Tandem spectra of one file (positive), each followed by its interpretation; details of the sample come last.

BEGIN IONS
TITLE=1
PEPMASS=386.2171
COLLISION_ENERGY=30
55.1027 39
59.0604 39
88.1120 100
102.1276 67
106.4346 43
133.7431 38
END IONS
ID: Ion formula probably C19H32NO7+. This scan alone may not settle the call. The spectrum may be mixed. Elutes at 26.9 min.
Peak formulas, by exact mass: 88.1120: C5H14N+; 102.1276: C6H16N+

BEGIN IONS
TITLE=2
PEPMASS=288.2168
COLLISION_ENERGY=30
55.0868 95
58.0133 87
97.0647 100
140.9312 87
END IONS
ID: Composition C15H30NO4+; not identified further. Some main peaks are unassigned, so the spectrum may be mixed. The spectrum may be mixed. Elutes at 26.9 min.

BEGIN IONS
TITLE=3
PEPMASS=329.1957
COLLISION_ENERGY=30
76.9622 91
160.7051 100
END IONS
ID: Ion formula probably C17H29O6+. This ion alone may not settle the call. Some main peaks are unassigned, so the spectrum may be mixed. The spectrum may be mixed. Elutes at 27.5 min.

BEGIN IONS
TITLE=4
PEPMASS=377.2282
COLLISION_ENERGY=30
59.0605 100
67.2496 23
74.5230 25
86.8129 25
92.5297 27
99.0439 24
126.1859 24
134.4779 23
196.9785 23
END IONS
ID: Ion formula probably C17H33N2O7+. This ion alone may not settle the call. Some main peaks are unassigned, so the spectrum may be mixed. The spectrum may be mixed. Elutes at 27.2 min.

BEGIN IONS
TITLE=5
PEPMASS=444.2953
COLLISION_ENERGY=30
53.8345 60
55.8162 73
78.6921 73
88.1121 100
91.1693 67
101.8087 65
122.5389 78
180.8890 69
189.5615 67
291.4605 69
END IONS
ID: Ion formula probably C23H42NO7+. This scan alone may not settle the call. Some main peaks are unassigned, so the spectrum may be mixed. The spectrum may be mixed. Elutes at 27.8 min.

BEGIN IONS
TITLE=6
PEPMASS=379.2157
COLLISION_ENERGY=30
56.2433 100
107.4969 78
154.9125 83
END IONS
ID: Ion formula probably C17H32NO8+. The selected precursor is its M+1 isotope peak. Elutes at 26.9 min.

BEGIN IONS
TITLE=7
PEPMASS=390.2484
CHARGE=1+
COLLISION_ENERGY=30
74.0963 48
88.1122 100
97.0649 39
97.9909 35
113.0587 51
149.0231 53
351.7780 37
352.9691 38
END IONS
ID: Ion formula probably C19H36NO7+. This scan alone may not settle the call. Elutes at 27.8 min.
Peak formulas, by exact mass: 74.0963: C4H12N+; 88.1122: C5H14N+; 97.0649: C6H9O+; 113.0587: C6H9O2+; 149.0231: C8H5O3+

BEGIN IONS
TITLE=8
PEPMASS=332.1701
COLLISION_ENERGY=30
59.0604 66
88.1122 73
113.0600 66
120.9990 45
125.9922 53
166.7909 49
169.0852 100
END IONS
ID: Ion formula probably C15H26NO7+. This scan alone may not settle the call. The spectrum may be mixed. Elutes at 27.2 min.
Peak formulas, by exact mass: 88.1122: C5H14N+; 113.0600: C6H9O2+; 169.0852: C9H13O3+

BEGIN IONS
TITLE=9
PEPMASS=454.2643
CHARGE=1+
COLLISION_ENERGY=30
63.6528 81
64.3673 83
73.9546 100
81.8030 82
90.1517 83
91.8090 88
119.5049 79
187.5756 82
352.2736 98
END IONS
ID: Ion formula probably C20H40NO10+. This ion alone may not settle the call. Some main peaks are unassigned, so the spectrum may be mixed. Elutes at 26.9 min.

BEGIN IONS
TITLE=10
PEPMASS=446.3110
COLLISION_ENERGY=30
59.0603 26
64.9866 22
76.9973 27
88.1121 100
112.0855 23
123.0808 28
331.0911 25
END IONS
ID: By mass alone: 88.1121 C5H14N+, 59.0603 C2H7N2+. Tentative formulas, best first: C23H44NO7+ (37% of fragment height). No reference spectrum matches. The spectrum may be mixed. Elutes at 27.2 min.

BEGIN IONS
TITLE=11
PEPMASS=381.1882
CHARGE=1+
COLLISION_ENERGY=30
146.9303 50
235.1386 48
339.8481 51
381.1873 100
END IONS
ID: Ion formula probably C18H30NaO7+. This ion alone may not settle the call. Some main peaks are unassigned, so the spectrum may be mixed. The spectrum may be mixed. Elutes at 27.9 min.

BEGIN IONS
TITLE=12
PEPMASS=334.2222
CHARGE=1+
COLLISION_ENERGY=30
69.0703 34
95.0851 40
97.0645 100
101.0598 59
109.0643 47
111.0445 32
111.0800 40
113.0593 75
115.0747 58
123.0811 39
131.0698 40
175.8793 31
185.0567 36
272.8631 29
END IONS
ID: C16H32NO6+; most likely C16H28O6 as [M+NH4]+. No structure assigned. Elutes at 26.9 min.
Peak formulas, by exact mass: 69.0703: C5H9+; 95.0851: C7H11+; 97.0645: C6H9O+; 101.0598: C5H9O2+; 109.0643: C7H9O+; 111.0445: C6H7O2+; 111.0800: C7H11O+; 113.0593: C6H9O2+; 115.0747: C6H11O2+; 123.0811: C8H11O+; 131.0698: C6H11O3+

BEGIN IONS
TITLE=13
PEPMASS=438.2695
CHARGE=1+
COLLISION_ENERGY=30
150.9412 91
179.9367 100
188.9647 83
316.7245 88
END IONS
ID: Ion formula probably C20H40NO9+. This ion alone may not settle the call. Some main peaks are unassigned, so the spectrum may be mixed. Elutes at 27.2 min.

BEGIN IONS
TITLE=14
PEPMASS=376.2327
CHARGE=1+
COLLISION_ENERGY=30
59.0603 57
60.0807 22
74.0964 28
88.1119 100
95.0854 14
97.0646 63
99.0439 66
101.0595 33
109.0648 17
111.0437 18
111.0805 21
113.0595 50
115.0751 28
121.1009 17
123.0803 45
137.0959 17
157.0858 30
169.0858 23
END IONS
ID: Ion formula probably C18H34NO7+. Elutes at 27.0 min.
Peak formulas, by exact mass: 95.0854: C7H11+; 97.0646: C6H9O+; 99.0439: C5H7O2+; 101.0595: C5H9O2+; 109.0648: C7H9O+; 111.0437: C6H7O2+; 111.0805: C7H11O+; 113.0595: C6H9O2+; 115.0751: C6H11O2+; 121.1009: C9H13+; 123.0803: C8H11O+; 137.0959: C9H13O+; 157.0858: C8H13O3+; 169.0858: C9H13O3+

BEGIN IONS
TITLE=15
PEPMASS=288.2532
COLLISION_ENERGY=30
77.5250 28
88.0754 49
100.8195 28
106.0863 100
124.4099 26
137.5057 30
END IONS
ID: Likely Lauryl diethanolamide, CCCCCCCCCCCC(=O)N(CCO)CCO or a close isomer (C16H33NO3, [M+H]+). The spectrum may be mixed. Elutes at 27.6 min.
Structure candidates for C16H33NO3 [M+H]+, most likely first: Lauryl diethanolamide, CCCCCCCCCCCC(=O)N(CCO)CCO 0.39; not listed 0.61
Peak formulas, by exact mass: 88.0754: C4H10NO+; 106.0863: C4H12NO2+

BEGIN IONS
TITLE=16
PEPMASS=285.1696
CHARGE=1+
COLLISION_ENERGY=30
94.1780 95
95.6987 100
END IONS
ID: Ion formula probably C15H25O5+. This ion alone may not settle the call. Some main peaks are unassigned, so the spectrum may be mixed. Elutes at 27.3 min.

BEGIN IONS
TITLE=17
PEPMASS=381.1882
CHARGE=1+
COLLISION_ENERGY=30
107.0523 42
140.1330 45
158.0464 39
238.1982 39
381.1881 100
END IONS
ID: Ion formula probably C18H30NaO7+. This ion alone may not settle the call. Some main peaks are unassigned, so the spectrum may be mixed. The spectrum may be mixed. Elutes at 27.1 min.

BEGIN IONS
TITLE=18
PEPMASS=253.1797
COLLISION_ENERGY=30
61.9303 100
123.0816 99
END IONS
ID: Ion formula probably C15H25O3+. This scan alone may not settle the call. The spectrum may be mixed. Elutes at 27.0 min.

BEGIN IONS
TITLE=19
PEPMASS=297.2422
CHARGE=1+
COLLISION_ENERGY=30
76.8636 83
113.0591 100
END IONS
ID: Ion formula probably C18H33O3+. This scan alone may not settle the call. The spectrum may be mixed. Elutes at 27.6 min.
Peak formulas, by exact mass: 113.0591: C6H9O2+

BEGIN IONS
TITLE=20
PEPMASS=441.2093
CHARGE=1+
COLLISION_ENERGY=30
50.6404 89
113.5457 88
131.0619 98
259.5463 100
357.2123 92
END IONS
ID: Ion formula probably C20H34NaO9+. This ion alone may not settle the call. Some main peaks are unassigned, so the spectrum may be mixed. Elutes at 27.2 min.

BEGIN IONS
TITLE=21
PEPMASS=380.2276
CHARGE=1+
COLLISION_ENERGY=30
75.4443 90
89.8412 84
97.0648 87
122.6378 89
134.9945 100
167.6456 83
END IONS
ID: Composition C17H34NO8+; not identified further. This ion alone may not settle the call. Some main peaks are unassigned, so the spectrum may be mixed. Elutes at 27.0 min.

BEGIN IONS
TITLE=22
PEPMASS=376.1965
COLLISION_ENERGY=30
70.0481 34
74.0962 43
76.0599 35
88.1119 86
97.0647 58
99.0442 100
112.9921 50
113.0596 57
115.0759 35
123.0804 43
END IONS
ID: Ion formula probably C17H30NO8+. The spectrum may be mixed. Elutes at 27.5 min.
Peak formulas, by exact mass: 97.0647: C6H9O+; 99.0442: C5H7O2+; 113.0596: C6H9O2+; 115.0759: C6H11O2+; 123.0804: C8H11O+

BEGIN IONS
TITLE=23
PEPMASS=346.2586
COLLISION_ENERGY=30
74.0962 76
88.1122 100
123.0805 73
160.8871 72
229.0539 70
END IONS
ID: Ion formula probably C18H36NO5+. The spectrum may be mixed. Elutes at 26.9 min.
Peak formulas, by exact mass: 74.0962: C4H12N+; 88.1122: C5H14N+; 123.0805: C8H11O+

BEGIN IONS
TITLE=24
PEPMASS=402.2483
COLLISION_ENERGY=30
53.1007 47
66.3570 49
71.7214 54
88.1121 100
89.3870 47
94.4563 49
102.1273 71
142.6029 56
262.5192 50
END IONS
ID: Ion formula probably C20H36NO7+. This scan alone may not settle the call. Some main peaks are unassigned, so the spectrum may be mixed. Elutes at 27.8 min.

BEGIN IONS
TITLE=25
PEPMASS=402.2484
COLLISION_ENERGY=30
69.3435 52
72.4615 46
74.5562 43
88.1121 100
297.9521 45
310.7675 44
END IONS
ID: Ion formula probably C20H36NO7+. This ion alone may not settle the call. Some main peaks are unassigned, so the spectrum may be mixed. Elutes at 27.1 min.

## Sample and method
MS platform: Thermo Orbitrap ID-X Tribrid
This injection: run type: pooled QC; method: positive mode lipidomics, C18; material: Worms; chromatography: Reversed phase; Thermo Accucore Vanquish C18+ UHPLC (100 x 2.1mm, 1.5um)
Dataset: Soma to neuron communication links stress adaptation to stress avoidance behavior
